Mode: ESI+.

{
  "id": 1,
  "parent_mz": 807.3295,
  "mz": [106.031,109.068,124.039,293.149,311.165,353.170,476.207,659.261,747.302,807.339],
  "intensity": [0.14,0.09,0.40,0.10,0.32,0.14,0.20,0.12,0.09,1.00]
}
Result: Fragments with one fitting formula: 124.039 C6H6NO2+. Observed at 7.2 min.

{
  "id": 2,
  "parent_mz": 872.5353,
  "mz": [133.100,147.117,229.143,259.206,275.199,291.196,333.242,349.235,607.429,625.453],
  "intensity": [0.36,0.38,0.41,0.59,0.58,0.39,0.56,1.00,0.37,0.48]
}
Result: Best ion formula, uncertain: C45H78NO15+. Confidence 0.81. Observed at 7.2 min.
Peak formulas, by exact mass: 625.453: C35H63NO8+•; 349.235: C21H33O4+; 333.242: C21H33O3+; 291.196: C21H25N+•; 275.199: C18H27O2+; 229.143: C12H21O4+

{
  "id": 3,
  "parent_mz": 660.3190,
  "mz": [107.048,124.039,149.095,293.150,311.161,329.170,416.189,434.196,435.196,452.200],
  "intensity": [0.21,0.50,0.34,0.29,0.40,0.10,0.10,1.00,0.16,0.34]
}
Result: Fragments with one fitting formula: 149.095 C10H13O+, 124.039 C6H6NO2+. Observed at 7.1 min.

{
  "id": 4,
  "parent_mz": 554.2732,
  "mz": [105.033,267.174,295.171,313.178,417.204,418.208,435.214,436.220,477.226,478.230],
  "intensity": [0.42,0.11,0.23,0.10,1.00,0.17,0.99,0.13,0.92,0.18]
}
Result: Unknown. Observed at 7.2 min.

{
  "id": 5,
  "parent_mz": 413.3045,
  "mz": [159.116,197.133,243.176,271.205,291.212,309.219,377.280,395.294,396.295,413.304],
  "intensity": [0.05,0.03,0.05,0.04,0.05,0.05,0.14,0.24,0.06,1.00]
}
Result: Best ion formula, uncertain: C27H41O3+. This scan alone may not settle the call. Observed at 7.0 min.

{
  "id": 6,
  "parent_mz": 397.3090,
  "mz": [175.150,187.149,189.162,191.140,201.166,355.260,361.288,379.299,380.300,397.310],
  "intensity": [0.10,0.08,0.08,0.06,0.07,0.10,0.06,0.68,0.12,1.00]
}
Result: Composition C27H41O2+; not identified further. This scan alone may not settle the call. Confidence 0.98. Observed at 7.2 min.
Peak formulas, by exact mass: 397.310: C27H41O2+ precursor; 379.299: C27H39O+ loss of H2O; 361.288: C27H37+ loss of 2 H2O; 355.260: C24H35O2+ loss of C3H6; 189.162: C14H21+

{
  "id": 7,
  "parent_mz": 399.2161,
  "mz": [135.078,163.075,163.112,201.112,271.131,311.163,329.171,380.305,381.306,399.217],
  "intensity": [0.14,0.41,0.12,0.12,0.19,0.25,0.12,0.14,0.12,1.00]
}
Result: Composition C24H31O5+; not identified further. Observed at 7.0 min.

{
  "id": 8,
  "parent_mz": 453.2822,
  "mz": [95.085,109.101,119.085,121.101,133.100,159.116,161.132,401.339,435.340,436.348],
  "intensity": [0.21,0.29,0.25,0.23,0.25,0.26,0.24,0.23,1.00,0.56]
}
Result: Fragments with one fitting formula: 159.116 C12H15+, 119.085 C9H11+, 109.101 C8H13+, 95.085 C7H11+. Observed at 7.1 min.

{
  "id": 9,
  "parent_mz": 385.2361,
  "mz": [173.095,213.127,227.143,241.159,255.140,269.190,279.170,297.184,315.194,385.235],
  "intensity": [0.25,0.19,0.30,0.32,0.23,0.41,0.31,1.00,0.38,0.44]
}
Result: Composition C24H33O4+; not identified further. Observed at 7.0 min.

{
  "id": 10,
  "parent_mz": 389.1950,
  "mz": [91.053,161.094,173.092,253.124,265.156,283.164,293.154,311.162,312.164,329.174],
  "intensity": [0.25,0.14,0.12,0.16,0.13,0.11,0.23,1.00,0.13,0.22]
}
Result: Ion C22H29O6+, likely [M+H]+ of C22H28O6; structure open. Confidence 0.81. Observed at 7.3 min.
Peak formulas, by exact mass: 329.174: C20H25O4+ loss of C2H4O2; 311.162: C20H23O3+ loss of C2H6O3; 265.156: C19H21O+ loss of C3H8O5; 91.053: C7H7+

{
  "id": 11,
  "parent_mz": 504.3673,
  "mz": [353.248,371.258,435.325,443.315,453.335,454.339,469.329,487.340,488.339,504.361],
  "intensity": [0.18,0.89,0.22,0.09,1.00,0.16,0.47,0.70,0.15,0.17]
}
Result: Composition C30H50NO5+; not identified further. Class: Prenol lipids. Confidence 0.98. Observed at 7.1 min.
Peak formulas, by exact mass: 504.361: C30H50NO5+ precursor; 487.340: C30H47O5+ loss of NH3; 469.329: C30H45O4+ loss of H2O + NH3; 443.315: C28H43O4+ loss of C2H7NO; 371.258: C24H35O3+ loss of C6H15NO2

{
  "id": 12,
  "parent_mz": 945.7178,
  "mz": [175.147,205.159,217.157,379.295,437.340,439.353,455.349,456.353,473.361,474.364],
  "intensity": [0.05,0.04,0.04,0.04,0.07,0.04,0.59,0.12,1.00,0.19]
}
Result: Best ion formula, uncertain: C60H97O8+. Confidence 0.73. Observed at 7.2 min.
Peak formulas, by exact mass: 473.361: C30H49O4+; 455.349: C30H47O3+; 437.340: C30H45O2+; 175.147: C13H19+

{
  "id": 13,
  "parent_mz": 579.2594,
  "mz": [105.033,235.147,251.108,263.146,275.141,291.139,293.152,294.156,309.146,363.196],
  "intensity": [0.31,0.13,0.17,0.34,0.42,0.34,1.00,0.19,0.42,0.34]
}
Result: Candidate ion formulas, none certain: C28H44NaO9S+ (100% of fragment height). Observed at 7.2 min.

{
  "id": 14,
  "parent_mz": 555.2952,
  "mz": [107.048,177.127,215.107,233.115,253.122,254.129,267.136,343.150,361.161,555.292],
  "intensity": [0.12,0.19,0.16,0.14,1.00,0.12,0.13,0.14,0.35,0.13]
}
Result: Best ion formula, uncertain: C32H43O8+. Confidence 0.80. Observed at 7.1 min.
Peak formulas, by exact mass: 555.292: C32H43O8+ precursor; 361.161: C20H25O6+ loss of C12H18O2; 267.136: C18H19O2+; 254.129: C17H18O2+•; 253.122: C17H17O2+; 233.115: C14H17O3+; 177.127: C12H17O+; 107.048: C7H7O+

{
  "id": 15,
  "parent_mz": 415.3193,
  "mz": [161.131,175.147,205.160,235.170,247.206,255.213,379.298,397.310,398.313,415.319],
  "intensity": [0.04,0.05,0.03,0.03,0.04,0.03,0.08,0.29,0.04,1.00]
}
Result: Composition C27H43O3+; not identified further. Observed at 7.1 min.

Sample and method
Organism: Euphorbia amygdaloides
Mass spectrometer: Maxis II q-TOF
Preparation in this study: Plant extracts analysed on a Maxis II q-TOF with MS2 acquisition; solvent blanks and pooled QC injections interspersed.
Dataset: Various plant parts
Tags: Euphorbia, LC-MS
Accession: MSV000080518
